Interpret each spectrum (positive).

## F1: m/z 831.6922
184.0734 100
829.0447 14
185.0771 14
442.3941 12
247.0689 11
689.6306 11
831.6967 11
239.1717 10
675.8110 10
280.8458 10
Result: Best ion formula, uncertain: C47H96N2O7P+. tR 7.6 min.
Assigned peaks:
- 184.0734 = C5H15NO4P+
- 831.6967 = C47H96N2O7P+ precursor

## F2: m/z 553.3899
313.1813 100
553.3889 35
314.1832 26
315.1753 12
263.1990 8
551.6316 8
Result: Best ion formula, uncertain: C30H58NaO5S+. tR 10.8 min.
Ranked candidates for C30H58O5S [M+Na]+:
- 0.37 Didodecyl 3,3'-sulphinylbispropionate, CCCCCCCCCCCCOC(=O)CC[S+]([O-])CCC(=O)OCCCCCCCCCCCC
- 0.63 something else

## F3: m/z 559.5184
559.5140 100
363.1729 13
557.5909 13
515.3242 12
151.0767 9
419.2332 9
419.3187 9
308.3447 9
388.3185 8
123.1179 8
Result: Best ion formula, uncertain: C34H68N2NaO2+. Another ion of the same compound would help confirm this. tR 10.4 min.

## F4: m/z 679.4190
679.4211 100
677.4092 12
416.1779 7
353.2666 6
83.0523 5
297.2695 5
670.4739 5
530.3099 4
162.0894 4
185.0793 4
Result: Best ion formula, uncertain: C39H60NaO8+. Another ion of the same compound would help confirm this. tR 8.5 min.

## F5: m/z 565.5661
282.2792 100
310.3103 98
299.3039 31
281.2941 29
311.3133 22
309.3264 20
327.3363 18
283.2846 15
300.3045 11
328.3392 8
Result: Likely N-[2-(hexadecanoylamino)ethyl]octadecanamide, CCCCCCCCCCCCCCCCCC(=O)NCCNC(=O)CCCCCCCCCCCCCCC or a close isomer (C36H72N2O2, [M+H]+). tR 10.3 min.
Assigned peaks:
- 281.2941 = C18H37N2+
- 282.2792 = C18H36NO+
- 299.3039 = C18H39N2O+
- 309.3264 = C20H41N2+
- 310.3103 = C20H40NO+
- 327.3363 = C20H43N2O+
Ranked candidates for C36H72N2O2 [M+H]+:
- 0.72 N-[2-(hexadecanoylamino)ethyl]octadecanamide, CCCCCCCCCCCCCCCCCC(=O)NCCNC(=O)CCCCCCCCCCCCCCC
- 0.28 something else

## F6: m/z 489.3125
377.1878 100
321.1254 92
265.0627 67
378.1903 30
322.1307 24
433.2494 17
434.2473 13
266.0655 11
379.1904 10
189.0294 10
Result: Best ion formula, uncertain: C29H46O4P+. This scan alone may not settle the call. tR 9.9 min.
Assigned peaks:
- 321.1254 = C17H22O4P+
- 377.1878 = C21H30O4P+
- 433.2494 = C25H38O4P+ loss of C4H8

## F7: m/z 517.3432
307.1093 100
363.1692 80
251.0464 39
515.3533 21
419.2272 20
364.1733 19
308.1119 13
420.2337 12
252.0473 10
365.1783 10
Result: Best ion formula, uncertain: C31H50O4P+. Another ion of the same compound would help confirm this. tR 10.4 min.
Assigned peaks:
- 251.0464 = C12H12O4P+
- 307.1093 = C16H20O4P+
- 363.1692 = C20H28O4P+

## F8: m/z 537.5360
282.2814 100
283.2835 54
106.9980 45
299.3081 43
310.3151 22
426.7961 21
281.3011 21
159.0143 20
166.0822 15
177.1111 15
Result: Best ion formula, uncertain: C34H69N2O2+. Some main peaks are unassigned, so the spectrum may be mixed. tR 10.9 min.

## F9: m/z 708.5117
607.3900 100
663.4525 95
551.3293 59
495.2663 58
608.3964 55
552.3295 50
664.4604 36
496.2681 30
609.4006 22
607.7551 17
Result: Losses from the precursor: C2H7N to 663.4525. tR 12.8 min.

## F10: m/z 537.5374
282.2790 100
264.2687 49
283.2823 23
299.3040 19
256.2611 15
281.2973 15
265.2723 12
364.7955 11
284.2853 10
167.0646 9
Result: Best ion formula, uncertain: C34H69N2O2+. tR 11.6 min.
Assigned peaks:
- 264.2687 = C18H34N+
- 281.2973 = C18H37N2+
- 282.2790 = C18H36NO+
- 299.3040 = C18H39N2O+
Ranked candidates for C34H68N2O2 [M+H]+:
- 0.29 N-[2-(hexadecanoylamino)ethyl]hexadecanamide, CCCCCCCCCCCCCCCC(=O)NCCNC(=O)CCCCCCCCCCCCCCC
- 0.71 something else

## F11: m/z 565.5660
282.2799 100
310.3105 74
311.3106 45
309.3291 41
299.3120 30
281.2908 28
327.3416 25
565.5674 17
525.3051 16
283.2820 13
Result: Best ion formula, uncertain: C36H73N2O2+. tR 10.1 min.
Assigned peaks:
- 282.2799 = C18H36NO+
- 309.3291 = C20H41N2+
- 310.3105 = C20H40NO+
- 565.5674 = C36H73N2O2+ precursor
Ranked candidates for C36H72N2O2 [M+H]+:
- 0.37 N-[2-(hexadecanoylamino)ethyl]octadecanamide, CCCCCCCCCCCCCCCCCC(=O)NCCNC(=O)CCCCCCCCCCCCCCC
- 0.06 N-[4-(hexadecanoylamino)butyl]hexadecanamide, CCCCCCCCCCCCCCCC(=O)NCCCCNC(=O)CCCCCCCCCCCCCCC
- 0.57 something else

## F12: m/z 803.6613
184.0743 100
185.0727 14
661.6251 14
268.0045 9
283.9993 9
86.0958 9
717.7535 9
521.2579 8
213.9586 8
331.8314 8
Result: Best ion formula, uncertain: C45H92N2O7P+. tR 13.3 min.
Assigned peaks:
- 86.0958 = C5H12N+

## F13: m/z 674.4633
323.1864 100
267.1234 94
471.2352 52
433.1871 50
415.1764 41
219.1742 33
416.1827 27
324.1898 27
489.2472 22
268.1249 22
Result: [M+NH4]+ of C39H60O8, probably CC(C)(C)c1cc(CCC(=O)OCC(CO)(CO)COC(=O)CCc2cc(C(C)(C)C)c(O)c(C(C)(C)C)c2)cc(C(C)(C)C)c1O. This scan alone may not settle the call. tR 8.5 min.
Assigned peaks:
- 219.1742 = C15H23O+ (*Cc1cc(C(C)(C)C)c(O)c(C(C)(C)C)c1)
- 267.1234 = C14H19O5+
- 323.1864 = C18H27O5+
- 433.1871 = C23H29O8+
- 489.2472 = C27H37O8+
Ranked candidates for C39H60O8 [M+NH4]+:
- 0.73 CC(C)(C)c1cc(CCC(=O)OCC(CO)(CO)COC(=O)CCc2cc(C(C)(C)C)c(O)c(C(C)(C)C)c2)cc(C(C)(C)C)c1O
- 0.27 something else

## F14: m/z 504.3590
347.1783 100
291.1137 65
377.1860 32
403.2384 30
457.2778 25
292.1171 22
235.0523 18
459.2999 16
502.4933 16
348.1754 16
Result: Losses from the precursor: C2H7N to 459.2999. tR 9.9 min.

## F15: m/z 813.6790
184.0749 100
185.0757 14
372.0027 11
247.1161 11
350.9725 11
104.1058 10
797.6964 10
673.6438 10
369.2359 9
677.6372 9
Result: A weak lead: SM 42:2;O2, C47H93N2O6P, [M+H]+. tR 8.1 min.
Assigned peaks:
- 104.1058 = C5H14NO+

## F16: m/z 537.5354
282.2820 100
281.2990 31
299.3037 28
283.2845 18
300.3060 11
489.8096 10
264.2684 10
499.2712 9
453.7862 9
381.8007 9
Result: Best ion formula, uncertain: C34H69N2O2+. This scan alone may not settle the call. Some main peaks are unassigned, so the spectrum may be mixed. tR 10.3 min.

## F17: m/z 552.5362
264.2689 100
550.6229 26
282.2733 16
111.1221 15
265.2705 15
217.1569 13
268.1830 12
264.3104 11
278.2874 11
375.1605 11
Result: Ion C35H70NO3+, likely [M+H]+ of C35H69NO3; structure open. tR 9.3 min.

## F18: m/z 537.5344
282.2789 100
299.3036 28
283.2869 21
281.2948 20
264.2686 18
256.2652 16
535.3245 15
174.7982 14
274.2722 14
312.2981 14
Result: Ion C34H69N2O2+, likely [M+H]+ of C34H68N2O2; structure open. This scan alone may not settle the call. tR 10.1 min.
Assigned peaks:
- 256.2652 = C16H34NO+
- 264.2686 = C18H34N+
- 274.2722 = C16H36NO2+
- 281.2948 = C18H37N2+
- 282.2789 = C18H36NO+
- 299.3036 = C18H39N2O+
Ranked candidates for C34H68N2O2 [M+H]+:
- 0.24 N-[2-(hexadecanoylamino)ethyl]hexadecanamide, CCCCCCCCCCCCCCCC(=O)NCCNC(=O)CCCCCCCCCCCCCCC
- 0.76 something else

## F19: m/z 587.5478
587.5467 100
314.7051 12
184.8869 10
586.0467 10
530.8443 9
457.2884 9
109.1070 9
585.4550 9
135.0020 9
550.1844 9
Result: Best ion formula, uncertain: C36H72N2NaO2+. Another ion of the same compound would help confirm this. tR 10.7 min.

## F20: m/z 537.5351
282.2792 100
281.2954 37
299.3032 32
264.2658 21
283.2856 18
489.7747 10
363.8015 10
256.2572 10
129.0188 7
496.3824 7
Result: Best ion formula, uncertain: C34H69N2O2+. tR 11.0 min.
Assigned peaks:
- 281.2954 = C18H37N2+
- 282.2792 = C18H36NO+
- 299.3032 = C18H39N2O+
Ranked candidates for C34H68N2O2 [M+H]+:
- 0.27 N-[2-(hexadecanoylamino)ethyl]hexadecanamide, CCCCCCCCCCCCCCCC(=O)NCCNC(=O)CCCCCCCCCCCCCCC
- 0.03 2-hexyl-N-[2-(2-hexyldecanoylamino)ethyl]decanamide, CCCCCCCCC(CCCCCC)C(=O)NCCNC(=O)C(CCCCCC)CCCCCCCC
- 0.70 something else

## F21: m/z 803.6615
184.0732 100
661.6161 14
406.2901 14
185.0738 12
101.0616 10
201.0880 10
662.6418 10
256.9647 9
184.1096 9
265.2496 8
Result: Best ion formula, uncertain: C45H92N2O7P+. tR 7.9 min.
Assigned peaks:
- 184.0732 = C5H15NO4P+
- 184.1096 = C6H19NO3P+
- 662.6418 = C43H84NO3+

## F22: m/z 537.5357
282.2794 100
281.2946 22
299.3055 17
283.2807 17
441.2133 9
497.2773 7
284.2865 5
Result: [M+H]+ of C34H68N2O2; a weak lead is N-[2-(hexadecanoylamino)ethyl]hexadecanamide, CCCCCCCCCCCCCCCC(=O)NCCNC(=O)CCCCCCCCCCCCCCC or something close to it. Class: Fatty Acyls. tR 10.4 min.
Assigned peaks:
- 281.2946 = C18H37N2+
- 282.2794 = C18H36NO+
- 299.3055 = C18H39N2O+
Ranked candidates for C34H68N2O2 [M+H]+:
- 0.68 N-[2-(hexadecanoylamino)ethyl]hexadecanamide, CCCCCCCCCCCCCCCC(=O)NCCNC(=O)CCCCCCCCCCCCCCC
- 0.32 something else

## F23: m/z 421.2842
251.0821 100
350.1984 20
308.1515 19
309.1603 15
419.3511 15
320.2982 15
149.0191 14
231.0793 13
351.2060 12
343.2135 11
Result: Best ion formula, uncertain: C27H37N2O2+. Class: Anthracenes. tR 10.3 min.
Assigned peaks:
- 231.0793 = C17H11O+
- 251.0821 = C15H11N2O2+
- 309.1603 = C19H21N2O2+
- 351.2060 = C22H27N2O2+ loss of C5H10
Ranked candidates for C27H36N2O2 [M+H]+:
- 0.19 CCCCC(CC)CNc1ccc(NCCC(C)C)c2c1C(=O)c1ccccc1C2=O
- 0.16 1-(2-ethylhexylamino)-4-(pentylamino)anthracene-9,10-dione, CCCCCNc1ccc(NCC(CC)CCCC)c2c1C(=O)c1ccccc1C2=O
- 0.65 something else

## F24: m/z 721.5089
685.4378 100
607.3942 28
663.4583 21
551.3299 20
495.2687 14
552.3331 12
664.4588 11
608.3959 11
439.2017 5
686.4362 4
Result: Best ion formula, uncertain: C44H70N2O4P+. Another ion of the same compound would help confirm this. tR 12.9 min.
Assigned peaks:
- 439.2017 = C26H32O4P+
- 495.2687 = C30H40O4P+
- 551.3299 = C34H48O4P+
- 663.4583 = C42H64O4P+ loss of C2H6N2

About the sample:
MS platform: maXis
Run type: blank
Title: CF Strains ASM Media
